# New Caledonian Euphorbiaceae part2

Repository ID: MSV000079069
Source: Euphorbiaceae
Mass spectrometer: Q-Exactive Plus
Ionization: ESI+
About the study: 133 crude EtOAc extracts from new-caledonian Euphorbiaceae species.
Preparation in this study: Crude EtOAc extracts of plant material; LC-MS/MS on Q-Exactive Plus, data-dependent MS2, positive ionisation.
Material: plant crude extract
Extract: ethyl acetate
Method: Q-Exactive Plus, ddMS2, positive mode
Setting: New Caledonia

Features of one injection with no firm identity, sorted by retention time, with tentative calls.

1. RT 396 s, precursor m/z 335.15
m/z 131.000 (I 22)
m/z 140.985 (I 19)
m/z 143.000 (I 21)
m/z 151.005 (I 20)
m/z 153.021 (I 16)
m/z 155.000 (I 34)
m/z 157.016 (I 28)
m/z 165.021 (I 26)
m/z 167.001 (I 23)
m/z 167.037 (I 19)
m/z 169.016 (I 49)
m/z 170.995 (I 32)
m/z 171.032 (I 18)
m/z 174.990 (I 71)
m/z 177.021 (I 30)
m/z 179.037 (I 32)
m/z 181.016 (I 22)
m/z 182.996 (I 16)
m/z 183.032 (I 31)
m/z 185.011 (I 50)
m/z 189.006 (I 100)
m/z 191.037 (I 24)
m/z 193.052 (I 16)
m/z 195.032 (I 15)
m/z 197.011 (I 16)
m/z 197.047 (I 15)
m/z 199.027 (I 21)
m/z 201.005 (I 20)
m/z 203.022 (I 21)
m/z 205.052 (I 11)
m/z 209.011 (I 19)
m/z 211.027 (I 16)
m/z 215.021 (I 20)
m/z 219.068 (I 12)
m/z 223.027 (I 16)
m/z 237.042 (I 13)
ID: Probably not a sample metabolite as such: nickel adduct ion, NiC16H27N3O+. Estimated probability 0.84.

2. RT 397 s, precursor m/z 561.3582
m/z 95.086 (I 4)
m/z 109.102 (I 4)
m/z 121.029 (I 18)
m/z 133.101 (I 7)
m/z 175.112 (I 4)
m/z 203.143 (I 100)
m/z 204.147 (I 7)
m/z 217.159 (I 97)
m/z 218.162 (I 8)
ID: No confident formula. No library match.

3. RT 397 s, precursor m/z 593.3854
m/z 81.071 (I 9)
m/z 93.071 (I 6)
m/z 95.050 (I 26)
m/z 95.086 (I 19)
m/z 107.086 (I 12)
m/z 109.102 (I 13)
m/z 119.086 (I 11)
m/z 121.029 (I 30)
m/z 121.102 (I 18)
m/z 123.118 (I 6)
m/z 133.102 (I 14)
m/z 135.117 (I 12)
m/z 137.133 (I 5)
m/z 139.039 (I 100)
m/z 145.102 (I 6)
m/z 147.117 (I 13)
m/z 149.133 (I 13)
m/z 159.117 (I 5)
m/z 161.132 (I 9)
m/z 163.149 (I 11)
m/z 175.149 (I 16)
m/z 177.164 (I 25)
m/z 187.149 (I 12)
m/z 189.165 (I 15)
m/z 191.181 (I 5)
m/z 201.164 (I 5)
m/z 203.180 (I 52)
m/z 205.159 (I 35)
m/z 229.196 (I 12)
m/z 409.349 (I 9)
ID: By mass alone: 149.133 C11H17+, 147.117 C11H15+, 139.039 C7H7O3+, 135.117 C10H15+, 109.102 C8H13+, 107.086 C8H11+, 95.086 C7H11+, 95.050 C6H7O+. No confident formula. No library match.

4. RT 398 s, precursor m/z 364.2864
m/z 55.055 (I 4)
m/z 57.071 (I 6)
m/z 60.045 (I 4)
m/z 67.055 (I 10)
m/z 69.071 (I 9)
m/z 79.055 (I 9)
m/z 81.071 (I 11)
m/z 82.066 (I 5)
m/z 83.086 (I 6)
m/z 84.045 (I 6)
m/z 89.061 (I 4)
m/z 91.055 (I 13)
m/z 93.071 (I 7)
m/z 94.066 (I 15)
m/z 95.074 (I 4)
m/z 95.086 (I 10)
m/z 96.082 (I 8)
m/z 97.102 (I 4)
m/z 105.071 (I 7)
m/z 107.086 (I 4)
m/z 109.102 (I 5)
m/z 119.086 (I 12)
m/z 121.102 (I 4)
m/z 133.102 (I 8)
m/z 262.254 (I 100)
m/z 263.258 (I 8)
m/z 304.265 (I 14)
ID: By mass alone: 119.086 C9H11+, 95.086 C7H11+, 94.066 C6H8N+, 91.055 C7H7+, 81.071 C6H9+, 79.055 C6H7+, 69.071 C5H9+, 67.055 C5H7+. No confident formula. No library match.

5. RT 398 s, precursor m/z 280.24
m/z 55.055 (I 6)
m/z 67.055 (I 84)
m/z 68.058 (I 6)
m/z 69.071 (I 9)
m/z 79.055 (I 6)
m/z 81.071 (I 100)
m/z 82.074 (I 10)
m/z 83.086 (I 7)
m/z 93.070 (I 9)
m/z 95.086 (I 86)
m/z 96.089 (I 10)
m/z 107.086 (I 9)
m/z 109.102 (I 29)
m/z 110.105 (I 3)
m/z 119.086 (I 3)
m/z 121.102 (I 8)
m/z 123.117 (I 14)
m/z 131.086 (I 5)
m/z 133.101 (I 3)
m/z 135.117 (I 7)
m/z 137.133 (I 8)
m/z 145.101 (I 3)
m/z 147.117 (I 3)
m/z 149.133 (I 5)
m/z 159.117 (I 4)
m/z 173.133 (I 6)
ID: By mass alone: 123.117 C9H15+, 109.102 C8H13+, 107.086 C8H11+, 95.086 C7H11+, 93.070 C7H9+, 81.071 C6H9+, 69.071 C5H9+, 67.055 C5H7+. No confident formula. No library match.

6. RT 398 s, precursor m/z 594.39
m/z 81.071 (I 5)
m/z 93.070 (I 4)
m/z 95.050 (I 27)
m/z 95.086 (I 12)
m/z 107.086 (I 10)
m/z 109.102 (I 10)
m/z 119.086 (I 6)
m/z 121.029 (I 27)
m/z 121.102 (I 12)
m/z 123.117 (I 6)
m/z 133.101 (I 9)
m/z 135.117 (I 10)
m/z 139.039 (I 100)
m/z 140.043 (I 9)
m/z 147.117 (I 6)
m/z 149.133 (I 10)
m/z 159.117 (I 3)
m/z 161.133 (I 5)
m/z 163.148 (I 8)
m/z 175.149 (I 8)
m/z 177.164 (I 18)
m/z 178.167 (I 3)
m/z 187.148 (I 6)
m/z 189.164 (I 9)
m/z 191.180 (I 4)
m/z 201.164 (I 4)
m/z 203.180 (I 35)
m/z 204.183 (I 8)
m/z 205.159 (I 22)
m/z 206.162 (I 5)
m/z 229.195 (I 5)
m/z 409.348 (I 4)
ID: Tentative composition C37H53O6+. What was isolated is the M+1 isotope of that ion. Estimated probability 0.64.

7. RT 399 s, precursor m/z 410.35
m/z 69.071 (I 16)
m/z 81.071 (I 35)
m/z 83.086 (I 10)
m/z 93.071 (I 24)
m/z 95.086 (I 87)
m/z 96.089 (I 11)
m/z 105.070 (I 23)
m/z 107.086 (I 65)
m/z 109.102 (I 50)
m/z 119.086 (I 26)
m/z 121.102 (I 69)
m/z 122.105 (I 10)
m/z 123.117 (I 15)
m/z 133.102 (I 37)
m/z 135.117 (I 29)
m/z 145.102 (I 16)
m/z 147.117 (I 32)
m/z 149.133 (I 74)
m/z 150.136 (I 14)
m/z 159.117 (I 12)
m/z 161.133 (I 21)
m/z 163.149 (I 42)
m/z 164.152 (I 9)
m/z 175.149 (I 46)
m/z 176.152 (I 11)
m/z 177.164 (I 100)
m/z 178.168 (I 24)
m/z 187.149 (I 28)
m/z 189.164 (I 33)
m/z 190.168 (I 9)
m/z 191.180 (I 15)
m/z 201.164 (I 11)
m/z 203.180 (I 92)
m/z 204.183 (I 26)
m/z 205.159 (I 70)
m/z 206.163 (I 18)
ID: Composition C29H45O+; not identified further. What was isolated is the M+1 isotope of that ion. Estimated probability 0.98.

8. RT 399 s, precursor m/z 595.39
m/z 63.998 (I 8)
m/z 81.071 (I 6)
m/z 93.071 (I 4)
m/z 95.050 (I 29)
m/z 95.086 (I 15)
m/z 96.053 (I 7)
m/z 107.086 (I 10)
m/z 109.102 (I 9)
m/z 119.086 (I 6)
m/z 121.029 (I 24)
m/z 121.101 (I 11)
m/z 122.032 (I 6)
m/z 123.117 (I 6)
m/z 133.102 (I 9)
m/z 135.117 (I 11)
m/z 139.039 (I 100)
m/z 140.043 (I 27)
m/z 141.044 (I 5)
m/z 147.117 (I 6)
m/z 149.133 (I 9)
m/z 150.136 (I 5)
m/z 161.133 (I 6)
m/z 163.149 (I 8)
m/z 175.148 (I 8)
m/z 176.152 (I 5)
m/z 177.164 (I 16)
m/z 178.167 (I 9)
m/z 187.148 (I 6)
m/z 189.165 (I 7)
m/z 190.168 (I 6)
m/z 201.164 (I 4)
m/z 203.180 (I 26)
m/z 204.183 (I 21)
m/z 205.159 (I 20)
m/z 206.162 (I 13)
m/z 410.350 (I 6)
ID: Ion C37H53O6+, likely [M+H]+ of C37H52O6; structure open. What was isolated is the M+2 isotope of that ion. Estimated probability 0.76.

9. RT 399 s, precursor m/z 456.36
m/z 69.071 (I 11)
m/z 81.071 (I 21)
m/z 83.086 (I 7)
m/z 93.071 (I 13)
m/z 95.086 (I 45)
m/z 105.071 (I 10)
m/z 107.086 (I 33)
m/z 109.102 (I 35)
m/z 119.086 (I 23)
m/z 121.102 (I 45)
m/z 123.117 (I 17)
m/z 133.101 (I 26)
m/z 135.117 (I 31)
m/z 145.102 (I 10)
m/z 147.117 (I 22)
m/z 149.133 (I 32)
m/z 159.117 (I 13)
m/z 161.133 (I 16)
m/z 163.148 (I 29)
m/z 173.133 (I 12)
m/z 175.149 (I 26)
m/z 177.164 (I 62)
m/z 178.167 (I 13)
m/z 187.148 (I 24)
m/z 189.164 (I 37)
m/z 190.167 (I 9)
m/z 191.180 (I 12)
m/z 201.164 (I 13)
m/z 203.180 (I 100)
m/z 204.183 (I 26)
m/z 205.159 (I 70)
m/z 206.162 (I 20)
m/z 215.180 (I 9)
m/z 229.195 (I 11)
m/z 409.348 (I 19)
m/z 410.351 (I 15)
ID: By mass alone: 163.148 C12H19+, 149.133 C11H17+, 147.117 C11H15+, 135.117 C10H15+, 119.086 C9H11+, 109.102 C8H13+, 107.086 C8H11+, 95.086 C7H11+. No confident formula. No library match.

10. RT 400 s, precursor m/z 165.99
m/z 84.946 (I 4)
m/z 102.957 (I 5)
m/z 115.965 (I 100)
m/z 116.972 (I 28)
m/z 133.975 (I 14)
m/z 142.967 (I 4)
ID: Reads as inorganic or metal-containing ion. Estimated probability 0.80.

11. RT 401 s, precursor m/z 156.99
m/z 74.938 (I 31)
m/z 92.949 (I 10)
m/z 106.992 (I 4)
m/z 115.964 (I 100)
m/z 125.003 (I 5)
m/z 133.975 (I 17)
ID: Reads as inorganic or metal-containing ion. Estimated probability 0.80.

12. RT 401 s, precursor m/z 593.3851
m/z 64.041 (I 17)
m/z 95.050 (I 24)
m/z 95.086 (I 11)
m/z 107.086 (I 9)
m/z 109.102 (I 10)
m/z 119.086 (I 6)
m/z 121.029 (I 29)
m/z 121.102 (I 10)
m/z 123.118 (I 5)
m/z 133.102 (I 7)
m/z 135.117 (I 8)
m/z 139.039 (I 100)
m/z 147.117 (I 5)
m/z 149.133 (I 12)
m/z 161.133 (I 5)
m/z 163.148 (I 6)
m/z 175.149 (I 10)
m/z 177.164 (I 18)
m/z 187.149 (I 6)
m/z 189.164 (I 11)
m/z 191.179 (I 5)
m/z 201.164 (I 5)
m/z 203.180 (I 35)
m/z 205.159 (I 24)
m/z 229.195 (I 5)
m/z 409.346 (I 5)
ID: By mass alone: 163.148 C12H19+, 149.133 C11H17+, 135.117 C10H15+, 119.086 C9H11+, 109.102 C8H13+, 107.086 C8H11+, 95.086 C7H11+, 95.050 C6H7O+. No confident formula. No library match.

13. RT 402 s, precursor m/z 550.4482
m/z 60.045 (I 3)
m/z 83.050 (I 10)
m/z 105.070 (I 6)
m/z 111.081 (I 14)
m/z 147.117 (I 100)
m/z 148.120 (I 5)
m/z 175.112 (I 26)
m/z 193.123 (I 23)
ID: By mass alone: 147.117 C11H15+, 111.081 C7H11O+, 105.070 C8H9+, 83.050 C5H7O+. No confident formula. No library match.

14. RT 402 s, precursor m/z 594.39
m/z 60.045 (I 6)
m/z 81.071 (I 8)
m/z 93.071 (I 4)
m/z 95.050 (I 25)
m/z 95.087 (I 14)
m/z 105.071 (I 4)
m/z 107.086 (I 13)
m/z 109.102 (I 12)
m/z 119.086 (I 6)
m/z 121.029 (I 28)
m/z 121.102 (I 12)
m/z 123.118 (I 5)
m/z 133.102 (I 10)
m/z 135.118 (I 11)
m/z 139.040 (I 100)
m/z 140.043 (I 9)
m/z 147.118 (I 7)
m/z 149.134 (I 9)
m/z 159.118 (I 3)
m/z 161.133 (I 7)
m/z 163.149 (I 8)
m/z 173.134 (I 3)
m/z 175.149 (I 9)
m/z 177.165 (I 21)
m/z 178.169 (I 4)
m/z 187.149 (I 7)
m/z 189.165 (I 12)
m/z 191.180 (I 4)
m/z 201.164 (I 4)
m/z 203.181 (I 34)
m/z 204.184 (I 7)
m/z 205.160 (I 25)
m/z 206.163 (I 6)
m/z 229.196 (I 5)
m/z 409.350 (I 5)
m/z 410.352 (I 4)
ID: Tentative composition C37H53O6+. What was isolated is the M+1 isotope of that ion. Estimated probability 0.70.

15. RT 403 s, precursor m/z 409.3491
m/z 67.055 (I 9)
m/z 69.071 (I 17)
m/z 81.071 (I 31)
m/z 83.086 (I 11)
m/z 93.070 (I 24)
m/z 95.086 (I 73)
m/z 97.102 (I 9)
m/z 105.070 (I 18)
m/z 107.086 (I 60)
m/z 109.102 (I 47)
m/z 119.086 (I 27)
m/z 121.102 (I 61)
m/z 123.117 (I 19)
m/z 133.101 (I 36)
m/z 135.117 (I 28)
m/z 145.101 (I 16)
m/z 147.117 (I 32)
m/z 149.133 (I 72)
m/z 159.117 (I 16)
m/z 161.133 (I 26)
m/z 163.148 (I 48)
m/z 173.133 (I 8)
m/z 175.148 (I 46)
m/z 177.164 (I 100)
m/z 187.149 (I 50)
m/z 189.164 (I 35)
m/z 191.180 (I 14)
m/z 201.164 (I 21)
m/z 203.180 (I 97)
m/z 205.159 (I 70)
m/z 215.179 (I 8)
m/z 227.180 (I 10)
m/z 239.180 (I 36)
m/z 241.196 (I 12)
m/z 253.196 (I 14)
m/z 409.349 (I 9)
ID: By mass alone: 163.148 C12H19+, 149.133 C11H17+, 147.117 C11H15+, 135.117 C10H15+, 109.102 C8H13+, 107.086 C8H11+, 95.086 C7H11+, 81.071 C6H9+. No confident formula. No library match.
